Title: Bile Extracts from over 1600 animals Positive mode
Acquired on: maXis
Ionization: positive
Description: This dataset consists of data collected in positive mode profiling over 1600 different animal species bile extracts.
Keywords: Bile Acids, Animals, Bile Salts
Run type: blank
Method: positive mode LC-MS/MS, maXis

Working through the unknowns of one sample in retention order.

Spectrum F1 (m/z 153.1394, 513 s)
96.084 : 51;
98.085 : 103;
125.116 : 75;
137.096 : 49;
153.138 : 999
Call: Ion formula probably C9H17N2+.

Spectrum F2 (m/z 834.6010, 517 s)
146.981 : 430;
184.072 : 999 C5H15NO4P+;
185.078 : 61;
200.945 : 58;
216.926 : 76;
218.931 : 45;
226.944 : 104;
241.061 : 42 C11H14O4P+;
378.918 : 43;
491.262 : 56;
649.522 : 67;
650.507 : 83;
650.546 : 51;
651.464 : 78;
651.515 : 115;
651.537 : 154;
652.508 : 114;
652.538 : 146;
652.595 : 118;
653.613 : 71;
773.462 : 43;
773.511 : 60;
774.514 : 65;
775.512 : 125;
776.548 : 108;
776.596 : 91;
832.484 : 47;
832.589 : 43
Call: Likely the lipid PC 40:6 (C48H84NO8P, [M+H]+). Estimated probability 0.76.

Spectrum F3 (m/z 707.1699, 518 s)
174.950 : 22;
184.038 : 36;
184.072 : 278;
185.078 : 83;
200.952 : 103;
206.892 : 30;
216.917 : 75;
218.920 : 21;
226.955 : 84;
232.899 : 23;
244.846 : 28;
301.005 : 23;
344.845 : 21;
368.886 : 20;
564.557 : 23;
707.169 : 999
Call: Likely siloxane background ion. A better scan would help confirm this. Estimated probability 0.93.

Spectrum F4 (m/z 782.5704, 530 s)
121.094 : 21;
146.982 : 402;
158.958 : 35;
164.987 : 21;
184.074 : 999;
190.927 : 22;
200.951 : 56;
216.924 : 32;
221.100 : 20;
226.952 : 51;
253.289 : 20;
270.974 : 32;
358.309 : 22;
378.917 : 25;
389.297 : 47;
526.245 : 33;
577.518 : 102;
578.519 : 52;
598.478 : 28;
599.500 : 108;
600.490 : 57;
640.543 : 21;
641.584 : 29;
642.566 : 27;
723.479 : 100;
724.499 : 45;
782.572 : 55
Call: Ion formula probably C42H82NNaO8P+. Estimated probability 0.64.

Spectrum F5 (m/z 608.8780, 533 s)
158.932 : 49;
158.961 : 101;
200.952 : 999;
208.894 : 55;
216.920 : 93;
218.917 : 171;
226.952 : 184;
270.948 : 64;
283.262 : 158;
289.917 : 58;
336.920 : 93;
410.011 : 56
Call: Likely inorganic or metal-containing ion. Estimated probability 0.80.

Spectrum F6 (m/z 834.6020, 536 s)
146.983 : 327 C4H4O4P+;
184.073 : 999 C5H15NO4P+;
185.071 : 91;
200.955 : 131;
208.954 : 57;
216.926 : 153;
218.922 : 106;
226.952 : 306;
270.981 : 56;
322.897 : 66;
339.123 : 58;
341.296 : 66;
354.892 : 56;
394.887 : 65;
413.006 : 59;
430.920 : 100;
629.542 : 91;
631.576 : 57;
650.594 : 59;
651.454 : 62;
651.502 : 120 C42H67O5+;
652.503 : 102;
652.559 : 77;
652.598 : 129;
672.746 : 71;
774.399 : 57;
775.528 : 149 C45H76O8P+ (C3H9N lost);
776.589 : 76 C46H83NO6P+ (C2H2O2 lost)
Call: A weak lead: PC 40:6, C48H84NO8P, [M+H]+. Estimated probability 0.67.

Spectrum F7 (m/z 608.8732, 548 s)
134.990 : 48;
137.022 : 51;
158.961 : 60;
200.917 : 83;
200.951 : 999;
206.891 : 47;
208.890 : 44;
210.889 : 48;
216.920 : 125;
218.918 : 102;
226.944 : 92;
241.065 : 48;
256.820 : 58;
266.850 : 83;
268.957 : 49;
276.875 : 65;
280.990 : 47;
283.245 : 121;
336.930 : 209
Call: Likely inorganic or metal-containing ion. A better scan would help confirm this. Estimated probability 0.78.

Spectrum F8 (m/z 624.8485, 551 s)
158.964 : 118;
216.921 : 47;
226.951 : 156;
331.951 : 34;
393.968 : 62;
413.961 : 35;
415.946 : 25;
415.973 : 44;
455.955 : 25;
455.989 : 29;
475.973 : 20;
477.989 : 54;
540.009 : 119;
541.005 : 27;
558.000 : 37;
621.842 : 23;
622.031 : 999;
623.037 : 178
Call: Likely inorganic or metal-containing ion. A better scan would help confirm this. Estimated probability 0.70.

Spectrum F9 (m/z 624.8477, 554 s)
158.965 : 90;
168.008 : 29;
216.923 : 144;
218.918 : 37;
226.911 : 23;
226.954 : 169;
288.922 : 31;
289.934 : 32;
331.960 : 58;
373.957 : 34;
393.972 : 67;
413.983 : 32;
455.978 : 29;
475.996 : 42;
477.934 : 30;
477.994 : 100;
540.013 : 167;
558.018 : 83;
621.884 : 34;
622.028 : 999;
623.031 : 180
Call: Likely inorganic or metal-containing ion. A better scan would help confirm this. Estimated probability 0.78.

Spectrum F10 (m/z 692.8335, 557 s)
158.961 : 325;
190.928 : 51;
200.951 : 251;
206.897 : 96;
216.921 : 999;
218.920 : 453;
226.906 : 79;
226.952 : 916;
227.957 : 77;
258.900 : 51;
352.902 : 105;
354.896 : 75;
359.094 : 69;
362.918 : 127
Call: Likely inorganic or metal-containing ion. Estimated probability 0.80.

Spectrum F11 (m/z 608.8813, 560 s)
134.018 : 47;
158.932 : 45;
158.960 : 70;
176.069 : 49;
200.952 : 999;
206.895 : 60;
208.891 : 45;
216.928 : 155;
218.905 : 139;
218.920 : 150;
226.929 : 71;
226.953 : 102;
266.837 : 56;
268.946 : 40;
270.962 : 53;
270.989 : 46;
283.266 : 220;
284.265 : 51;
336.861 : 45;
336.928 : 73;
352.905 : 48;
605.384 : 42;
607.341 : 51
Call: Likely inorganic or metal-containing ion. A better scan would help confirm this. Estimated probability 0.78.

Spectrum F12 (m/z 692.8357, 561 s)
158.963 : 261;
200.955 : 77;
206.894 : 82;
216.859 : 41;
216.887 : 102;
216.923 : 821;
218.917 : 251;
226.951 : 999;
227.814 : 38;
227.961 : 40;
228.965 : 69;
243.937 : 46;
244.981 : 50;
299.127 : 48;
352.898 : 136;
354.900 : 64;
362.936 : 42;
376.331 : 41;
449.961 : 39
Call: Likely inorganic or metal-containing ion. Estimated probability 0.80.

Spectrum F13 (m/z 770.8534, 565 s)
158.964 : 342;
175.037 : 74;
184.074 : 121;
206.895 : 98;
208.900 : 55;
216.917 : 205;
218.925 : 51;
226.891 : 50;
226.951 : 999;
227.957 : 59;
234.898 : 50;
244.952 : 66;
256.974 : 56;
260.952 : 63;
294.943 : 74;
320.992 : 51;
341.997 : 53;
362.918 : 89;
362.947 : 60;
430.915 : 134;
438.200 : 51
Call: Likely salt cluster ion: C11H7O18F6Na10+. Estimated probability 0.90.

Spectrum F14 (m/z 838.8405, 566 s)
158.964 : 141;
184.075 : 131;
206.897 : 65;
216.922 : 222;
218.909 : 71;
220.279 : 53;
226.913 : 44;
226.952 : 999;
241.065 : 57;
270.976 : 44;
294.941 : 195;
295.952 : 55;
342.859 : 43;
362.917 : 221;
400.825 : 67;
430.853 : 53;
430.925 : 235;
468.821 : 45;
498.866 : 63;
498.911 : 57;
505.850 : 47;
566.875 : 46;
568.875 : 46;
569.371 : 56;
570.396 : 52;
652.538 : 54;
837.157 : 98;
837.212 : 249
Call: Likely salt cluster ion: C12H8O20F6Na11+. A better scan would help confirm this. Estimated probability 0.88.

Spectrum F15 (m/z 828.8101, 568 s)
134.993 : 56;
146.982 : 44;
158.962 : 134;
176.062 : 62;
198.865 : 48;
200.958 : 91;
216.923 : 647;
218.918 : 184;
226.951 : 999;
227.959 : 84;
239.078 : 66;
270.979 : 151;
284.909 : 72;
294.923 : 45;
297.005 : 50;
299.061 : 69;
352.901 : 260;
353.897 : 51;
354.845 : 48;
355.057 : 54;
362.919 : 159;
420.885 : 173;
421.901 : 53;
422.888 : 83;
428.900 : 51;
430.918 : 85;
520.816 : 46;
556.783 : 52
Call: Likely salt cluster ion: C11H11O22ClNa13+. A better scan would help confirm this. Estimated probability 0.79.

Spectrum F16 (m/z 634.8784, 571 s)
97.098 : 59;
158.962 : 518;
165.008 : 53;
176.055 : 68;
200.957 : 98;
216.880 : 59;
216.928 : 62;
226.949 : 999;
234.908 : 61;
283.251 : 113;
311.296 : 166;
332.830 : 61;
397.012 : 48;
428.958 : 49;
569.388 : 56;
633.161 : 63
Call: Likely inorganic or metal-containing ion. Estimated probability 0.80.

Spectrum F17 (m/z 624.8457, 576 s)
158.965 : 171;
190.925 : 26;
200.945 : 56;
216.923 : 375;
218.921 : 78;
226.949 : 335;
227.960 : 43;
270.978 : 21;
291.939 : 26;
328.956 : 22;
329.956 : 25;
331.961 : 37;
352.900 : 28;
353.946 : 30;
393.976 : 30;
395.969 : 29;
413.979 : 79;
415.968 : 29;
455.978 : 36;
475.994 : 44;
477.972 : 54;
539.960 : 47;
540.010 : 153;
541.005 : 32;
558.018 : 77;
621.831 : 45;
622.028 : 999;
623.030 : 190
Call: Likely inorganic or metal-containing ion. A better scan would help confirm this. Estimated probability 0.78.

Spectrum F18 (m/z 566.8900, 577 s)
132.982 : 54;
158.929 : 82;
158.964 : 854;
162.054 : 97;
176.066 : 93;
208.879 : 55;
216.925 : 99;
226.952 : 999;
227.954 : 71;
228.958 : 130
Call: Likely inorganic or metal-containing ion. Estimated probability 0.80.

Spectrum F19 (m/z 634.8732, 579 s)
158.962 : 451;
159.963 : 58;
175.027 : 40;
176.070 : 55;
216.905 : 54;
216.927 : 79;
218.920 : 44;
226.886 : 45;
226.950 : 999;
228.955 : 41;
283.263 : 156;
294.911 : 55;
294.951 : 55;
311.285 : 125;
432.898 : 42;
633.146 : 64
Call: Likely inorganic or metal-containing ion. Estimated probability 0.80.
